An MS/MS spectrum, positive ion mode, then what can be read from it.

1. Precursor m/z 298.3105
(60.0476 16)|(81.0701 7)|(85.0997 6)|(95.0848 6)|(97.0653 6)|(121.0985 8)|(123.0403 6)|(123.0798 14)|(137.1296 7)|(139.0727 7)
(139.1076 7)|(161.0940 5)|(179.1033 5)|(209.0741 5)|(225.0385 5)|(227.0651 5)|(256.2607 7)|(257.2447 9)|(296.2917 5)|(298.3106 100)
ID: Tentative composition C19H40NO+. This spectrum alone may not be enough to confirm it. Observed at 521 s.

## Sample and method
Organism or sample type: Rattus sp.
Instrument: maXis
Preparation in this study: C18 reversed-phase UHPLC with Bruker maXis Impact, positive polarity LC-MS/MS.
Extract: dilution 1X
Material: pelvic floor muscle
Project: Rat Pelvic Floor Muscles Test Dataset Upload 2
Keywords: rat, pelvic floor muscles, pregnancy
MassIVE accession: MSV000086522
